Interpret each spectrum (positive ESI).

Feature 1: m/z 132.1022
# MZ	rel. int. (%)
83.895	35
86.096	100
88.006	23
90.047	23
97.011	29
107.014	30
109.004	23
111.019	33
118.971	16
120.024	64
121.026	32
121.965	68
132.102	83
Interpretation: Composition C6H14NO2+; not identified further. A better scan would help confirm this. Some main peaks are unassigned, so the spectrum may be mixed. RT = 12.8 min

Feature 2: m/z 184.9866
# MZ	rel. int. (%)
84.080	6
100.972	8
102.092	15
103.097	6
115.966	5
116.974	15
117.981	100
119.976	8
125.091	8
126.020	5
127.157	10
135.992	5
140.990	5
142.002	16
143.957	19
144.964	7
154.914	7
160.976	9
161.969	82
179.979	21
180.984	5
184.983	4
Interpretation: Reads as inorganic or metal-containing ion. Confidence 0.80. RT = 12.8 min

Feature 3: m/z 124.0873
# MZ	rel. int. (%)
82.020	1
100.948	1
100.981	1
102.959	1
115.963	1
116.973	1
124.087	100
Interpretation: Best ion formula, uncertain: C6H10N3+. A better scan would help confirm this. RT = 12.8 min

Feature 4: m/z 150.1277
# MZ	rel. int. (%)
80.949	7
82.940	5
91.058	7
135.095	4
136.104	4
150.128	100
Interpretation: Best ion formula, uncertain: C10H16N+. A better scan would help confirm this. RT = 12.7 min

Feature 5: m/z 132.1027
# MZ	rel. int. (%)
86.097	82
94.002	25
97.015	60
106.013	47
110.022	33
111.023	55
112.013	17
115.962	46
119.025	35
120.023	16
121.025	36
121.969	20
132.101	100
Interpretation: C6H14NO2+; most likely C6H13NO2 as [M+H]+. No structure assigned. Some main peaks are unassigned, so the spectrum may be mixed. RT = 12.9 min

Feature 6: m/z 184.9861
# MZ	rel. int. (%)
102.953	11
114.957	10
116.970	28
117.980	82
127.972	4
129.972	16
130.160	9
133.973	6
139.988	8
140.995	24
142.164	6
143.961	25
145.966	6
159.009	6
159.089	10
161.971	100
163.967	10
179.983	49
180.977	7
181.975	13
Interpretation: Reads as inorganic or metal-containing ion. Confidence 0.80. RT = 12.8 min

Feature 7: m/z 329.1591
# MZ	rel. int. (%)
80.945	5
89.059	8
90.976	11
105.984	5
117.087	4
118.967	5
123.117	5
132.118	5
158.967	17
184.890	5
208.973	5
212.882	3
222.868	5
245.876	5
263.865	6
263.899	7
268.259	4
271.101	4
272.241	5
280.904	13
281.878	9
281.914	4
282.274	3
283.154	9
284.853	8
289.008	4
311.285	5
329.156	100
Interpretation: Losses from the precursor: CH2O2 to 283.154. Small ions: 123.117 C9H15+. RT = 12.7 min

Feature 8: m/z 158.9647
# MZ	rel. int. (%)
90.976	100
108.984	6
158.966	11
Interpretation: Likely salt cluster ion: C2H2O4Na3+. Confidence 0.97. RT = 12.8 min

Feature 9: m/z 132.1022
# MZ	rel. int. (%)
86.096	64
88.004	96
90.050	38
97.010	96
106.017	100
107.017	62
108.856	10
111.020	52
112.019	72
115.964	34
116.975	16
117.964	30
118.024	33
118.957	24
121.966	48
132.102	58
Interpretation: C6H14NO2+; most likely C6H13NO2 as [M+H]+. No structure assigned. Some main peaks are unassigned, so the spectrum may be mixed. RT = 12.7 min

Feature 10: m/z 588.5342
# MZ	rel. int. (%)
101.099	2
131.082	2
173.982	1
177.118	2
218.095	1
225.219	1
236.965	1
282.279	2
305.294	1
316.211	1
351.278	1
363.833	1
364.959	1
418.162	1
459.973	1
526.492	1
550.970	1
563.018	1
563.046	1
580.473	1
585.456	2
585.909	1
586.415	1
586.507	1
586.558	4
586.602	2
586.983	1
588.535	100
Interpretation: Composition C36H71NNaO3+; not identified further. Another ion of the same compound would help confirm this. RT = 13.1 min

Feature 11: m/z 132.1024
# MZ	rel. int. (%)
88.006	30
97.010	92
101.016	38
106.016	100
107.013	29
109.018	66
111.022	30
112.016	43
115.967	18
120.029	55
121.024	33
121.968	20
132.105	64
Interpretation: Composition C6H14NO2+; not identified further. Some main peaks are unassigned, so the spectrum may be mixed. RT = 12.9 min

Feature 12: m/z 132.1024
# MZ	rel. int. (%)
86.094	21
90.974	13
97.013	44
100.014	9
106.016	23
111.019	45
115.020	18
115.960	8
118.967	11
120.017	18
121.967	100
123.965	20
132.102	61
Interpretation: Composition C6H14NO2+; not identified further. A better scan would help confirm this. Some main peaks are unassigned, so the spectrum may be mixed. RT = 12.8 min

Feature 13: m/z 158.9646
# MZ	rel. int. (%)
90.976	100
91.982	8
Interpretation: Likely salt cluster ion: C2H2O4Na3+. Confidence 0.97. RT = 13.0 min

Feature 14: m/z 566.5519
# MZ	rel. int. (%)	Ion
142.159	1
236.238	1
246.288	2
252.272	11
264.218	3
264.269	100	C18H34N+
265.272	17
282.105	2
282.282	14
283.280	1
284.291	3
285.319	1
292.302	2
310.308	3
327.344	2
340.181	1
480.858	1
530.532	6	C36H68NO+ loss of 2 H2O
531.523	1
547.538	2
548.166	1
548.542	42	C36H70NO2+ loss of H2O
549.542	17
550.549	3
563.337	3
Interpretation: A weak lead: Cer 36:1;O2, C36H71NO3, [M+H]+. Another ion of the same compound would help confirm this. Confidence 0.54. RT = 13.1 min

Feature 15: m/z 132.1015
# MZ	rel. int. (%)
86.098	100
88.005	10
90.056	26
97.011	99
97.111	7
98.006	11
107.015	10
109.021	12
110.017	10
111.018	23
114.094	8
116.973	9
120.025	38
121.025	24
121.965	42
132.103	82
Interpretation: C6H14NO2+; most likely C6H13NO2 as [M+H]+. No structure assigned. Some main peaks are unassigned, so the spectrum may be mixed. RT = 12.6 min

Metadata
Source: Mus musculus
Mass spectrometer: Bruker impact HD (Q-TOF)
Preparation in this study: Tissue and biofluid extracts analysed by LC-MS/MS on a Bruker impact HD Q-TOF.
Run details: material: maternal brain; time: embryonic day 17.5; treatment: saline (vehicle control)
Study: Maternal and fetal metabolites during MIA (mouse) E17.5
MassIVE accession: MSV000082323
